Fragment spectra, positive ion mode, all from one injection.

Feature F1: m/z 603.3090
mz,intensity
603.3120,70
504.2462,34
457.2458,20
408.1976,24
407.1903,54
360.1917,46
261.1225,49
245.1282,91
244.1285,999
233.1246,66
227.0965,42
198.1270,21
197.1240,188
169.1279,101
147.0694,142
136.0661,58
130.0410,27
Likely CC(C)C(N)C(=O)N1CCCC1C(=O)NC(Cc1ccc(O)cc1)C(=O)N1CCCC1C(=O)NC(CCC(N)=O)C(=O)O or a close isomer (C29H42N6O8, [M+H]+). (p = 0.76). Observed at 2.1 min.
Peaks:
- 197.1240 C5H17N4O4+
- 227.0965 C5H15N4O6+
- 233.1246 C8H17N4O4+
- 244.1285 C10H18N3O4+
- 245.1282 C14H17N2O2+
- 261.1225 C14H17N2O3+
- 603.3120 C29H43N6O8+ (precursor)
Structure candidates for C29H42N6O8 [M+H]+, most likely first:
- CC(C)C(N)C(=O)N1CCCC1C(=O)NC(Cc1ccc(O)cc1)C(=O)N1CCCC1C(=O)NC(CCC(N)=O)C(=O)O, p=0.76
- something else, p=0.24

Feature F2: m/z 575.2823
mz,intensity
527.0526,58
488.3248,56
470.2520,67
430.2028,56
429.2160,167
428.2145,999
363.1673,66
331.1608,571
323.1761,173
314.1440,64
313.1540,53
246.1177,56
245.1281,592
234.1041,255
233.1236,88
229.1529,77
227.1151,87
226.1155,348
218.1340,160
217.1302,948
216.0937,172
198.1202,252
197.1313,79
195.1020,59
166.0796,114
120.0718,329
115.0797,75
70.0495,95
Likely NC(=O)CCC(NC(=O)C1CCCN1C(=O)C1CCCN1C(=O)C(N)Cc1ccccc1)C(=O)NC(CO)C(=O)O or a close isomer (C27H38N6O8, [M+H]+). Class: Polypeptides. (p = 0.70). Observed at 2.3 min.
Peaks:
- 195.1020 C11H15O3+
- 197.1313 C15H17+
- 217.1302 C8H17N4O3+
- 226.1155 C5H16N5O5+
- 229.1529 C11H21N2O3+
- 233.1236 C8H17N4O4+
- 234.1041 C15H12N3+
- 245.1281 C14H17N2O2+
- 246.1177 C8H16N5O4+
- 314.1440 C12H20N5O5+
- 470.2520 C22H36N3O8+ (loss of C5H3N3)
Structure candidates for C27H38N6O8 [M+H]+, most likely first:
- NC(=O)CCC(NC(=O)C1CCCN1C(=O)C1CCCN1C(=O)C(N)Cc1ccccc1)C(=O)NC(CO)C(=O)O, p=0.70
- something else, p=0.30

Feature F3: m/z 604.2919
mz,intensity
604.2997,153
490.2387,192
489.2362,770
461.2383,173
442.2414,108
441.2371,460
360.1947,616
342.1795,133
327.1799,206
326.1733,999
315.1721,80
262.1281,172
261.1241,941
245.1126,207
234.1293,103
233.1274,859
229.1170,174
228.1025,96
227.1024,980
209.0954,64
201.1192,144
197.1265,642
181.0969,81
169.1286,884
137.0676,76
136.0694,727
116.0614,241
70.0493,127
Likely beta-casochemotide-1, CC(C)C(NC(=O)C1CCCN1C(=O)C(N)Cc1ccc(O)cc1)C(=O)NC(CCC(=O)O)C(=O)N1CCCC1C(=O)O or a close isomer (C29H41N5O9, [M+H]+). Class: Polypeptides. (p = 0.72). Observed at 2.3 min.
Peaks:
- 181.0969 C9H13N2O2+
- 209.0954 C15H13O+
- 227.1024 C10H15N2O4+
- 228.1025 C14H14NO2+
- 229.1170 C10H17N2O4+
- 233.1274 C13H17N2O2+
- 245.1126 C10H17N2O5+
- 261.1241 C14H17N2O3+
- 489.2362 C24H33N4O7+ (loss of C5H9NO2)
- 604.2997 C29H42N5O9+ (precursor)
Structure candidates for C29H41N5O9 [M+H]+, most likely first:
- beta-casochemotide-1, CC(C)C(NC(=O)C1CCCN1C(=O)C(N)Cc1ccc(O)cc1)C(=O)NC(CCC(=O)O)C(=O)N1CCCC1C(=O)O, p=0.72
- something else, p=0.28

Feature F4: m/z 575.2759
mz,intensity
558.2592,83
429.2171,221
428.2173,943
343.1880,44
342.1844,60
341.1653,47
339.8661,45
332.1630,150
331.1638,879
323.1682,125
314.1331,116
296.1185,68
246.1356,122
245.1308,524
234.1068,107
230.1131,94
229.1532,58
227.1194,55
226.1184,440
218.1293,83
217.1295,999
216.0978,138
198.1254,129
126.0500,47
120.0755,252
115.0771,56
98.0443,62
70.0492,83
Likely NC(=O)CCC(NC(=O)C1CCCN1C(=O)C1CCCN1C(=O)C(N)Cc1ccccc1)C(=O)NC(CO)C(=O)O or a close isomer (C27H38N6O8, [M+H]+). (p = 0.75). Observed at 2.3 min.
Peaks:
- 115.0771 C6H11O2+
- 216.0978 C8H14N3O4+
- 217.1295 C8H17N4O3+
- 218.1293 C12H16N3O+
- 226.1184 C10H16N3O3+
- 229.1532 C11H21N2O3+
- 230.1131 C9H16N3O4+
- 234.1068 C8H16N3O5+
- 341.1653 C11H25N4O8+
- 558.2592 C27H36N5O8+ (loss of NH3)
Structure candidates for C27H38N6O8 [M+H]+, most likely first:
- NC(=O)CCC(NC(=O)C1CCCN1C(=O)C1CCCN1C(=O)C(N)Cc1ccccc1)C(=O)NC(CO)C(=O)O, p=0.75
- something else, p=0.25

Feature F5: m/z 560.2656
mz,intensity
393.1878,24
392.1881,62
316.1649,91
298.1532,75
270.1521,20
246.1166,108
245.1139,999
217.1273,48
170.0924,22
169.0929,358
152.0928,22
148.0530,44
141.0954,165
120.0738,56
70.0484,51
Likely CC(N)C(=O)N1CCCC1C(=O)NC(Cc1ccccc1)C(=O)N1CCCC1C(=O)NC(CCC(=O)O)C(=O)O or a close isomer (C27H37N5O8, [M+H]+). (p = 0.74). Observed at 2.4 min.
Peaks:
- 217.1273 C8H17N4O3+
- 245.1139 C10H17N2O5+
Structure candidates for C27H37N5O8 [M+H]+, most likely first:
- CC(N)C(=O)N1CCCC1C(=O)NC(Cc1ccccc1)C(=O)N1CCCC1C(=O)NC(CCC(=O)O)C(=O)O, p=0.74
- something else, p=0.26

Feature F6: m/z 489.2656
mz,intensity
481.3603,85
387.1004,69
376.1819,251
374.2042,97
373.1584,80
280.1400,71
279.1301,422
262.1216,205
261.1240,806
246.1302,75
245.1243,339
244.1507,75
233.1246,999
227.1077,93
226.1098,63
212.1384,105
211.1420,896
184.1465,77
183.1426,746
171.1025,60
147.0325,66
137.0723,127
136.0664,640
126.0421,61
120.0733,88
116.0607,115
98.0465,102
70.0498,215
Tentative composition C23H38N4NaO6+. This ion alone may not settle the call. (p = 0.57). Observed at 2.5 min.
Peaks:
- 171.1025 C9H15O3+
- 227.1077 C15H15O2+
- 244.1507 C10H23NNaO4+
- 280.1400 C15H19N3NaO+
- 373.1584 C19H26NaO6+ (loss of C4H12N4)
- 376.1819 C17H27N3NaO5+ (loss of C6H11NO)

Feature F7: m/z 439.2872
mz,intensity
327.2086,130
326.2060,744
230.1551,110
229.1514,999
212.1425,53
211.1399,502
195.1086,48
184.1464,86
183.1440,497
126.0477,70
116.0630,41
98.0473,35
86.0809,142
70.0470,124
C22H39N4O5+; most likely C22H38N4O5 as [M+H]+. No structure assigned. Observed at 2.6 min.

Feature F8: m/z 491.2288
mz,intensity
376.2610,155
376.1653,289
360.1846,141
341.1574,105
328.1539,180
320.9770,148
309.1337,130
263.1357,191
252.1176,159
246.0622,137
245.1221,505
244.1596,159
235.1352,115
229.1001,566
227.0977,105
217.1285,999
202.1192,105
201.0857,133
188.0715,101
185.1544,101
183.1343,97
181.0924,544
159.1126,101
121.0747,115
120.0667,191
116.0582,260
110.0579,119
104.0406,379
Tentative composition C24H35N4O5S+. A better scan would help confirm this. (p = 0.67). Observed at 2.8 min.
Peaks:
- 120.0667 C4H10NO3+
- 121.0747 C7H9N2+
- 159.1126 C7H15N2O2+
- 181.0924 C4H13N4O4+
- 185.1544 C11H21O2+
- 188.0715 C11H10NO2+
- 201.0857 C8H13N2O4+
- 202.1192 C8H16N3O3+
- 217.1285 C8H17N4O3+
- 227.0977 C9H15N4OS+
- 252.1176 C12H18N3OS+
- 263.1357 C9H19N4O5+
- 376.2610 C21H34N3O3+ (loss of C3HNO2S)

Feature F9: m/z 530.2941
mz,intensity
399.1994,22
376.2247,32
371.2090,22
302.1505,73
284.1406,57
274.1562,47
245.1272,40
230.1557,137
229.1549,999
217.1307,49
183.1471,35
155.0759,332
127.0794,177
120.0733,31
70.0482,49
Tentative composition C27H40N5O6+. A better scan would help confirm this. (p = 0.52). Observed at 2.9 min.
Peaks:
- 217.1307 C8H17N4O3+
- 229.1549 C11H21N2O3+
- 302.1505 C16H20N3O3+
Structure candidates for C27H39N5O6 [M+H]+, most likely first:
- CCC(C)C(NC(=O)C1CCCN1C(=O)CNC(=O)C1CCCN1C(=O)C(N)Cc1ccccc1)C(=O)O, p=0.16
- CC(C)CC(NC(=O)C1CCCN1C(=O)CNC(=O)C1CCCN1C(=O)C(N)Cc1ccccc1)C(=O)O (in silico), p=0.04
- something else, p=0.80

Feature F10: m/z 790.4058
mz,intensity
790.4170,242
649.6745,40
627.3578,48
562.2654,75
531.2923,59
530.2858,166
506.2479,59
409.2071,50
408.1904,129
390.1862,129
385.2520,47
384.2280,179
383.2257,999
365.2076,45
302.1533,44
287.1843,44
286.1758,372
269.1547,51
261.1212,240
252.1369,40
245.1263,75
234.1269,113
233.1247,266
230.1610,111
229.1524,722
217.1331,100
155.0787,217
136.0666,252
Tentatively CCC(C)C(NC(=O)C1CCCN1C(=O)CNC(=O)C1CCCN1C(=O)C(Cc1ccccc1)NC(=O)C1CCCN1C(=O)C(N)Cc1ccc(O)cc1)C(=O)O or a related isomer (C41H55N7O9, [M+H]+). (p = 0.65). Observed at 3.0 min.
Peaks:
- 217.1331 C13H17N2O+
- 229.1524 C11H21N2O3+
- 230.1610 C9H20N5O2+
- 233.1247 C8H17N4O4+
- 790.4170 C41H56N7O9+ (precursor)
Structure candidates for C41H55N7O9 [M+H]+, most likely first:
- CCC(C)C(NC(=O)C1CCCN1C(=O)CNC(=O)C1CCCN1C(=O)C(Cc1ccccc1)NC(=O)C1CCCN1C(=O)C(N)Cc1ccc(O)cc1)C(=O)O, p=0.65
- CC(C)CC(NC(=O)C1CCCN1C(=O)CNC(=O)C1CCCN1C(=O)C(Cc1ccccc1)NC(=O)C1CCCN1C(=O)C(N)Cc1ccc(O)cc1)C(=O)O (in silico), p=0.03
- something else, p=0.32

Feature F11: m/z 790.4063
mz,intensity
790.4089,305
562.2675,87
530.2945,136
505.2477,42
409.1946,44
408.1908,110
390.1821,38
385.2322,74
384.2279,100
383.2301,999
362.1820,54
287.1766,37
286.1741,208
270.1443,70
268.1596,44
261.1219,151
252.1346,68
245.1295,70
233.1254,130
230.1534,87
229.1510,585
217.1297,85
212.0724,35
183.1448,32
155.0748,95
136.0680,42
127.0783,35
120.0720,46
Tentatively CCC(C)C(NC(=O)C1CCCN1C(=O)CNC(=O)C1CCCN1C(=O)C(Cc1ccccc1)NC(=O)C1CCCN1C(=O)C(N)Cc1ccc(O)cc1)C(=O)O or a related isomer (C41H55N7O9, [M+H]+). (p = 0.69). Observed at 3.0 min.
Peaks:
- 217.1297 C8H17N4O3+
- 233.1254 C8H17N4O4+
- 252.1346 C12H18N3O3+
- 268.1596 C8H22N5O5+
- 790.4089 C41H56N7O9+ (precursor)
Structure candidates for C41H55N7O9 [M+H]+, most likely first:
- CCC(C)C(NC(=O)C1CCCN1C(=O)CNC(=O)C1CCCN1C(=O)C(Cc1ccccc1)NC(=O)C1CCCN1C(=O)C(N)Cc1ccc(O)cc1)C(=O)O, p=0.69
- something else, p=0.31

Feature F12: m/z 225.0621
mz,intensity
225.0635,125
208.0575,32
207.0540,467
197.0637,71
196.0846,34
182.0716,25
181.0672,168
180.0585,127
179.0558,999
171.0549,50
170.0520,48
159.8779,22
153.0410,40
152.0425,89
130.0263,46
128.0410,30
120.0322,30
Tentative composition C8H9N4O4+. (p = 0.57). Observed at 3.1 min.
Peaks:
- 153.0410 C5H5N4O2+ (loss of C3H4O2)
- 179.0558 C7H7N4O2+ (loss of CH2O2)
- 225.0635 C8H9N4O4+ (precursor)

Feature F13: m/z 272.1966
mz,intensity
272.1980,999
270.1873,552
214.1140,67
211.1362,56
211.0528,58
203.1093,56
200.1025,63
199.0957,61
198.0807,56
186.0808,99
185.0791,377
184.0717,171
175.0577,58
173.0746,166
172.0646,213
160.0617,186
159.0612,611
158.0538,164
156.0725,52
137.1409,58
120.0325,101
Probably not a sample metabolite as such: magnesium adduct ion, MgC13H27N3Na+. A better scan would help confirm this. (p = 0.67). Observed at 3.6 min.

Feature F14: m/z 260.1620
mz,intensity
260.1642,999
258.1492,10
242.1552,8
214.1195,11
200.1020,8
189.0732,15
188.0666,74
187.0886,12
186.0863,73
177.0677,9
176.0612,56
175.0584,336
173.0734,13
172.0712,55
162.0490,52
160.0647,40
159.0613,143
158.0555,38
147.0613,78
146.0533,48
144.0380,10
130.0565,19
Tentative composition C16H22NO2+. Observed at 3.9 min.

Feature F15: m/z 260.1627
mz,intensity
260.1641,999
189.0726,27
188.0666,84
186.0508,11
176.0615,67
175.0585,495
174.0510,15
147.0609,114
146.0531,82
Tentative composition C16H22NO2+. A better scan would help confirm this. Observed at 4.2 min.

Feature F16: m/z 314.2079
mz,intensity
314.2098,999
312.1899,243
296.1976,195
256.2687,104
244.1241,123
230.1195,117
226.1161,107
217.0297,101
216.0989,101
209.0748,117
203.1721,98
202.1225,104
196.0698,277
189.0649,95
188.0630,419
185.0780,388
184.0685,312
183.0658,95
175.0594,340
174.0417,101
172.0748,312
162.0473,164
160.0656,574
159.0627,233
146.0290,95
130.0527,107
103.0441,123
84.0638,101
Tentative composition C15H28N3O4+. The call may need more than this one scan. Observed at 4.5 min.

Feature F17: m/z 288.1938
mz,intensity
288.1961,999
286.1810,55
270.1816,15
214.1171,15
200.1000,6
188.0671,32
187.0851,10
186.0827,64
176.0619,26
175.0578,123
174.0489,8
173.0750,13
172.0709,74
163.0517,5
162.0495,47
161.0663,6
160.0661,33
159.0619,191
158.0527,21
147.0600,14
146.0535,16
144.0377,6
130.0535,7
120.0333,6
Tentative composition C18H26NO2+. Observed at 4.5 min.

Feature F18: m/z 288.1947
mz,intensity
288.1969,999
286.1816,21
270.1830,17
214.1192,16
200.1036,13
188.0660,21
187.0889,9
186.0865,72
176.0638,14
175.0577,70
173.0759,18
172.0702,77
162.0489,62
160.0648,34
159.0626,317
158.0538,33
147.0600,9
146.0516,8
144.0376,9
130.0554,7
Tentative composition C18H26NO2+. A better scan would help confirm this. Observed at 4.6 min.

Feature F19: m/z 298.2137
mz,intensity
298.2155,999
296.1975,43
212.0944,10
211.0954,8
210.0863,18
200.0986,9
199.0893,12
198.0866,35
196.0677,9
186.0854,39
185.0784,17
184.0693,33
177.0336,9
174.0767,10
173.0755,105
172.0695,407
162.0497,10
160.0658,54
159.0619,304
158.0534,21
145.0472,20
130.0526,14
Ion formula C20H28NO+; adduct and structure open. Observed at 4.6 min.

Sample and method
Organism or sample type: Pseudomonas aeruginosa
Acquired on: microTOF LC
Strain: PA14
Extract: ethyl acetate/methanol
Genotype: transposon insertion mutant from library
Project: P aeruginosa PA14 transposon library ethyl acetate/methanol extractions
Keywords: proteomics
MassIVE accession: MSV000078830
